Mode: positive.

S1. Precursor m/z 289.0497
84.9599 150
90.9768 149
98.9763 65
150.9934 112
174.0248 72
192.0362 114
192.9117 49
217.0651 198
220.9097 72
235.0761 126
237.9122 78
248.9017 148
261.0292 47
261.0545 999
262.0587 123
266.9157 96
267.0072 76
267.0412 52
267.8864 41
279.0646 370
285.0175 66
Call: Probably not a sample metabolite as such: iron adduct ion, FeC12H18O3Na+. A better scan would help confirm this. RT = 1.0 min

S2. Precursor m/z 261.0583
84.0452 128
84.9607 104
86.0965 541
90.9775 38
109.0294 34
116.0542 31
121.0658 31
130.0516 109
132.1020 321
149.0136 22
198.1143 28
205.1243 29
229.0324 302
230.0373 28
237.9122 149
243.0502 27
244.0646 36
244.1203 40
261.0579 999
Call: Precursor loses CH4O to 229.0324. By mass alone: 121.0658 C8H9O+, 84.0452 C4H6NO+. Commonly read as 84.0452 (glutamate or glutamine fragment), though other structures fit. RT = 1.0 min

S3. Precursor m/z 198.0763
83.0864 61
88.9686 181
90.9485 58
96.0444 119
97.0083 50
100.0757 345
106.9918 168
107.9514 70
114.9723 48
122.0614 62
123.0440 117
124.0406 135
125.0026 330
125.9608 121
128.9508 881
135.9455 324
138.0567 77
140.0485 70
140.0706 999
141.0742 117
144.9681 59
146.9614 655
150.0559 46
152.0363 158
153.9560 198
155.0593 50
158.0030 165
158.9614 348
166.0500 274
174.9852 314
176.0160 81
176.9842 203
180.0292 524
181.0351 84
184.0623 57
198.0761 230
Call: Ion formula probably C9H12NO4+. A better scan would help confirm this. Much of the strong signal is not assigned to this ion. RT = 1.1 min

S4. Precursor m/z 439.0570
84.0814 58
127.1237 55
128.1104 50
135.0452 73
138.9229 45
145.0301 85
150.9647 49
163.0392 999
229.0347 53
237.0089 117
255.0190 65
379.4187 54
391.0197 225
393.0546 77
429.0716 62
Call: Probably not a sample metabolite as such: calcium adduct ion, CaC17H19O11+. A better scan would help confirm this. RT = 1.1 min

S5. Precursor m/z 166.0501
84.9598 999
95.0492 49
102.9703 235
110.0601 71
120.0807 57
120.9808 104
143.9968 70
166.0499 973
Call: Probably not a sample metabolite as such: calcium adduct ion, CaC2H12N3O3+. RT = 1.1 min

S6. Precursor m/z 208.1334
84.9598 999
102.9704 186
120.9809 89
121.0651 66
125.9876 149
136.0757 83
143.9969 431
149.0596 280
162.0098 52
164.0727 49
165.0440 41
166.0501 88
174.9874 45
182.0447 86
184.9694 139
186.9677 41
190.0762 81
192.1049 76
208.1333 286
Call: Ion formula probably C12H18NO2+. Much of the strong signal is not assigned to this ion. RT = 1.1 min

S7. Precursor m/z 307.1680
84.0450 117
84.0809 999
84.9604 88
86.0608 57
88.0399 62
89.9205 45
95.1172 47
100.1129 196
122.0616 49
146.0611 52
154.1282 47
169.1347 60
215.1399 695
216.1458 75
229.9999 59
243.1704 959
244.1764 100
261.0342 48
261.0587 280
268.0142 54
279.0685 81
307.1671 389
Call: By mass alone: 100.1129 C6H14N+, 88.0399 C3H6NO2+, 86.0608 C4H8NO+, 84.0809 C5H10N+, 84.0450 C4H6NO+. Commonly read as 84.0809 (lysine or pipecolate immonium), though other structures fit. RT = 1.1 min

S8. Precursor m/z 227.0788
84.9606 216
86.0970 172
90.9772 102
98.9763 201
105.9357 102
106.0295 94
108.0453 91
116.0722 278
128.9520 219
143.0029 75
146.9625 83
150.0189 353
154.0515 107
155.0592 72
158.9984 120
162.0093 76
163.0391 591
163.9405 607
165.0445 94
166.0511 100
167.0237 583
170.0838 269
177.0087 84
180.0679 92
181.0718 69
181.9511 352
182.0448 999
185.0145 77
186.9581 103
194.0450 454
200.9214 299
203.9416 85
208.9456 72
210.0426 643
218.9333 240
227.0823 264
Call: Ion formula probably C11H12N2NaO2+. The call may need more than this one scan. Much of the strong signal is not assigned to this ion. RT = 1.1 min

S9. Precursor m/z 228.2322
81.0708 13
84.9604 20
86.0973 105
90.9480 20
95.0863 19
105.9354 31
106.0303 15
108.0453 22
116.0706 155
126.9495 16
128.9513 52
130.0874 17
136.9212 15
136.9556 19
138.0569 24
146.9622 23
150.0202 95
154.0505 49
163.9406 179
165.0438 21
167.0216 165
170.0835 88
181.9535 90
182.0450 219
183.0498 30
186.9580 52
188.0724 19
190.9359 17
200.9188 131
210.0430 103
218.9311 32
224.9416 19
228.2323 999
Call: Ion formula probably C14H30NO+. A better scan would help confirm this. RT = 1.1 min

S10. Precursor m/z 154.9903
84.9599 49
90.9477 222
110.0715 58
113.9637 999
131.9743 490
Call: Likely inorganic or metal-containing ion. RT = 1.1 min

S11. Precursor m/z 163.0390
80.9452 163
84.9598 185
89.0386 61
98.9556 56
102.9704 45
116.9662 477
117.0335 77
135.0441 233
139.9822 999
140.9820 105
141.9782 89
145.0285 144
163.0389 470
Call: Ion formula probably C9H7O3+. Much of the strong signal is not assigned to this ion. RT = 1.1 min

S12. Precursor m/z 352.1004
99.0190 46
101.0345 70
116.0463 20 C6H7NNa+
138.0562 11
144.0413 11 C7H7NNaO+
157.8879 9
166.0500 172 C8H8NO3+
167.0546 19
178.0528 29
185.0437 15 C8H9O5+
190.0474 191 C8H9NNaO3+
191.0521 14
204.1031 9 C12H14NO2+
230.1422 13
352.1006 999 precursor
Call: C14H19NNaO8+; most likely C14H19NO8 as [M+Na]+. No structure assigned. A better scan would help confirm this. RT = 1.2 min.
Chance of each structure for C14H19NO8 [M+Na]+: Lithospermoside, N#CC=C1C=CC(O)C(O)C1OC1OC(CO)C(O)C(O)C1O (0.10); other (0.90)

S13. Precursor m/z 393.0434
149.0234 288 C8H5O3+
150.0269 128
163.0390 289 C9H7O3+
185.0213 149 C9H6NaO3+
230.9901 46
231.0112 999 C6H8NaO8+
232.0182 57
393.0483 65
Call: Tentatively 2-O-Caffeoylhydroxycitric acid, O=C(O)CC(O)(C(=O)O)C(OC(=O)C=Cc1ccc(O)c(O)c1)C(=O)O (C15H14O11, [M+Na]+). RT = 1.2 min.
Chance of each structure for C15H14O11 [M+Na]+: 2-O-Caffeoylhydroxycitric acid, O=C(O)CC(O)(C(=O)O)C(OC(=O)C=Cc1ccc(O)c(O)c1)C(=O)O (0.58); other (0.42)

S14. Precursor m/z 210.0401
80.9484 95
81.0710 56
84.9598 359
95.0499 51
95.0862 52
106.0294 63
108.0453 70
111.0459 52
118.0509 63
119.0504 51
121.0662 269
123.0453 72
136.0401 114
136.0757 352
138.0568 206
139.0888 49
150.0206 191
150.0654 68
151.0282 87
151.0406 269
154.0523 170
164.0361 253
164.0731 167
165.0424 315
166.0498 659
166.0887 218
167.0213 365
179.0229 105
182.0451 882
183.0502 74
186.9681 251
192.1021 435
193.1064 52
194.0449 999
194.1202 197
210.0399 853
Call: Composition C9H8NO5+; not identified further. This ion alone may not settle the call. RT = 1.2 min

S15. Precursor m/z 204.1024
84.9599 52
97.0294 48 C5H5O2+
118.0652 78 C8H8N+ (loss of C4H6O2)
132.0447 63 C8H6NO+ (loss of C4H8O)
132.0824 48
139.9821 151
141.9778 58
144.0808 105 C10H10N+ (loss of C2H4O2)
146.0601 669 C9H8NO+ (loss of C3H6O)
147.0441 451 C9H7O2+ (loss of C3H7N)
148.0493 46
150.0549 53 C8H8NO2+ (loss of C4H6)
159.0920 65
163.9403 110
181.9507 63
188.0707 999 C11H10NO2+ (loss of CH4)
204.1021 518 precursor
Call: Ion formula probably C12H14NO2+. RT = 1.2 min.
Chance of each structure: N-cyclopropyl-3-(4-hydroxyphenyl)prop-2-enamide, O=C(C=Cc1ccc(O)cc1)NC1CC1 as [M+H]+ (0.26); CC(CO)NC(=O)C=Cc1ccc(O)cc1 as [M+H-H2O]+ (0.10); 3-(4-hydroxyphenyl)-N-[(2R)-2-hydroxypropyl]prop-2-enamide, CC(O)CNC(=O)C=Cc1ccc(O)cc1 as [M+H-H2O]+ (0.08); other (0.56)

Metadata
Organism or sample type: Zea mays
Instrument: Q-Exactive
Preparation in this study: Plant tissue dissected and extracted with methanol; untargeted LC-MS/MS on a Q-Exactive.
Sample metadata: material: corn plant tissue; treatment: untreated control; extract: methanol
Title: Corn-Bacillus Interaction V
